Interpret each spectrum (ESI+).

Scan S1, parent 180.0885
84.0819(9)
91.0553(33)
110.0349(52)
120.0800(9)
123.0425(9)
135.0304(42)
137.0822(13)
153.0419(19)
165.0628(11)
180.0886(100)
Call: Ion formula probably C7H10N5O+. This spectrum alone may not be enough to confirm it. Confidence 0.72. Observed at 68 s.
Fragment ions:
110.0349: C4H4N3O+ (loss of C3H6N2)
123.0425: C5H5N3O+•
135.0304: C5H3N4O+ (loss of C2H7N)
137.0822: C6H9N4+ (loss of HNCO)
180.0886: C7H10N5O+ (precursor)
Structure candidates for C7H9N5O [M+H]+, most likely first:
0.33 CN(C)c1nc2nc[nH]c2c(=O)[nH]1
0.67 something else

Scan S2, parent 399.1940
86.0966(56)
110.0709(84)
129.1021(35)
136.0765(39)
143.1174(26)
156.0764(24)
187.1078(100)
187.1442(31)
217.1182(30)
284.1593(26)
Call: Low-mass fragments fit 156.0764 C6H10N3O2+, 136.0765 C8H10NO+, 110.0709 C5H8N3+, 86.0966 C5H12N+. Commonly read as 136.0765 (tyrosine immonium), 110.0709 (histidine immonium), 86.0966 (leucine or isoleucine immonium), though other structures fit. Formula: undetermined. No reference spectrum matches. Observed at 189 s.

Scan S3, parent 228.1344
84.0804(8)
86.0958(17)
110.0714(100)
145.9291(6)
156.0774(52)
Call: Ion formula probably C10H18N3O3+. Another ion of the same compound would help confirm this. Confidence 0.89. Observed at 91 s.
Fragment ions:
84.0804: C5H10N+
86.0958: C5H12N+
110.0714: C5H8N3+
156.0774: C6H10N3O2+ (loss of C4H8O)

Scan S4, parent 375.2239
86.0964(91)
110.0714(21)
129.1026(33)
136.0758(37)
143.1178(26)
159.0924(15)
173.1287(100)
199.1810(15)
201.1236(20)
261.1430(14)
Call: Ion C16H31N4O6+, likely [M+H]+ of C16H30N4O6; structure open. This scan alone may not settle the call. Confidence 0.90. Observed at 189 s.
Fragment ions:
86.0964: C5H12N+
110.0714: C5H8N3+
129.1026: C6H13N2O+
136.0758: C8H10NO+
143.1178: C7H15N2O+
159.0924: C10H11N2+
173.1287: C8H17N2O2+
199.1810: C11H23N2O+
201.1236: C9H17N2O3+

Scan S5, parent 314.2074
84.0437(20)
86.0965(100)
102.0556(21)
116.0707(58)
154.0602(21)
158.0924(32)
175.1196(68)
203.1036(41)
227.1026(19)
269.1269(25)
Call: Low-mass fragments fit 158.0924 C6H12N3O2+, 116.0707 C5H10NO2+, 102.0556 C4H8NO2+, 86.0965 C5H12N+. Commonly read as 86.0965 (leucine or isoleucine immonium), though other structures fit. Formula: undetermined. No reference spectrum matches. Observed at 178 s.

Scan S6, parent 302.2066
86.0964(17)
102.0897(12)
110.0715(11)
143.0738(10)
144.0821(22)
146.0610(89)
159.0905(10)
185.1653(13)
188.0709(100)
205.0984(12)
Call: Low-mass fragments fit 110.0715 C5H8N3+, 86.0964 C5H12N+. Commonly read as 86.0964 (leucine or isoleucine immonium), though other structures fit. Formula: undetermined. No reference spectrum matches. Observed at 156 s.

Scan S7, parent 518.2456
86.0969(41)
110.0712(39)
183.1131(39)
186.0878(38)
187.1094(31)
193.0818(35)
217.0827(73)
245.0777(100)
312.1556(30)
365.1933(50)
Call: Ion C21H36N5O10+, likely [M+H]+ of C21H35N5O10; structure open. This scan alone may not settle the call. Confidence 0.85. Observed at 186 s.
Fragment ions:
86.0969: C5H12N+
110.0712: C5H8N3+
183.1131: C9H15N2O2+
186.0878: C7H12N3O3+
193.0818: C6H13N2O5+
217.0827: C8H13N2O5+
245.0777: C9H13N2O6+
312.1556: C14H22N3O5+
365.1933: C15H29N2O8+

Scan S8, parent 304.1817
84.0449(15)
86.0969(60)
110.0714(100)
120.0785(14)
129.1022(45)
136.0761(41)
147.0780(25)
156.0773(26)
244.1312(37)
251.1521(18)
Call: Low-mass fragments fit 156.0773 C6H10N3O2+, 129.1022 C6H13N2O+, 110.0714 C5H8N3+, 86.0969 C5H12N+, 84.0449 C4H6NO+. Commonly read as 110.0714 (histidine immonium), 86.0969 (leucine or isoleucine immonium), though other structures fit. Formula: undetermined. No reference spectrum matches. Observed at 184 s.

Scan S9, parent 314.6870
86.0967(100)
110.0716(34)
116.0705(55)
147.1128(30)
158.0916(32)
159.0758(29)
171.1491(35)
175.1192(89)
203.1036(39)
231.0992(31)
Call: Low-mass fragments fit 110.0716 C5H8N3+, 86.0967 C5H12N+. Commonly read as 110.0716 (histidine immonium), 86.0967 (leucine or isoleucine immonium), though other structures fit. Formula: undetermined. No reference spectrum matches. Observed at 176 s.

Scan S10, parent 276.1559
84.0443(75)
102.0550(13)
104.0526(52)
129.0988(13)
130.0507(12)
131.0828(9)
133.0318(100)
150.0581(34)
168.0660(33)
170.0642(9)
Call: Low-mass fragments fit 168.0660 C8H10NO3+, 130.0507 C5H8NO3+, 102.0550 C4H8NO2+, 84.0443 C4H6NO+. Commonly read as 84.0443 (glutamate or glutamine fragment), though other structures fit. Formula: undetermined. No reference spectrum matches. Observed at 72 s.

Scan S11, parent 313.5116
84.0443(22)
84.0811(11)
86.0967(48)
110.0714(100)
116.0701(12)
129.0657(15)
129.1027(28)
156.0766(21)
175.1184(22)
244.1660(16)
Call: Low-mass fragments fit 110.0714 C5H8N3+, 86.0967 C5H12N+, 84.0811 C5H10N+, 84.0443 C4H6NO+. Commonly read as 110.0714 (histidine immonium), 86.0967 (leucine or isoleucine immonium), 84.0443 (glutamate or glutamine fragment), though other structures fit. Formula: undetermined. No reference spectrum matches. Observed at 186 s.

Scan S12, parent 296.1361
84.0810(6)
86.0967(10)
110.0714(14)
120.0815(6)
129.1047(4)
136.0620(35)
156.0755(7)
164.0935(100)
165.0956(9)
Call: [M+H]+ of C12H17N5O4; a weak lead is N6,N6-Dimethyladenosine, CN(C)c1ncnc2c1ncn2C1OC(CO)C(O)C1O or something close to it. Confidence 0.64. Observed at 181 s.
Fragment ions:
84.0810: C5H10N+
86.0967: C5H12N+
110.0714: C5H8N3+
120.0815: C8H10N+
136.0620: C5H6N5+
164.0935: C7H10N5+
Structure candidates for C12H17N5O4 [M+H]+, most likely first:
0.30 n6-ethyladenosine, CCNc1ncnc2c1ncn2C1OC(CO)C(O)C1O
0.07 N6,N6-Dimethyladenosine, CN(C)c1ncnc2c1ncn2C1OC(CO)C(O)C1O
0.63 something else

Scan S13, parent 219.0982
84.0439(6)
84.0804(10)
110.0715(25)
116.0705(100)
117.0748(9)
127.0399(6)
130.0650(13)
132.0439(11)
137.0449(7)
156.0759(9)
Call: Low-mass fragments fit 116.0705 C5H10NO2+, 110.0715 C5H8N3+, 84.0804 C5H10N+, 84.0439 C4H6NO+. Commonly read as 110.0715 (histidine immonium), though other structures fit. Ranked ion formulas (unconfirmed): C8H15N2O5+ (46% of fragment height). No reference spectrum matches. Observed at 46 s.

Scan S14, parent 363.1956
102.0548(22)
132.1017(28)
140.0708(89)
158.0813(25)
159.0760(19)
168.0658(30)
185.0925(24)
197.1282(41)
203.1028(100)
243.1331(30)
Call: Ion C15H28N3O7+, likely [M+H]+ of C15H27N3O7; structure open. The selected precursor is its M+1 isotope peak. Confidence 0.86. Observed at 176 s.

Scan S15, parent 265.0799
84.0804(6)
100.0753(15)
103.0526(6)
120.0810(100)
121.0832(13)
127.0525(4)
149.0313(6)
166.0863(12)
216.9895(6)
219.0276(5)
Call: Low-mass fragments fit 84.0804 C5H10N+. Ranked ion formulas (unconfirmed): C16H13N2S+ (29% of fragment height). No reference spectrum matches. Observed at 88 s.

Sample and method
Source: Kyphosus
Acquired on: maXis
Sample: extract: 50% MeOH/H2O; method: polar C18, ESI positive, DDA, maXis HD; gut section: midgut 1; material: gut digesta
Data set: Fishgut Samples from Kona June 2019
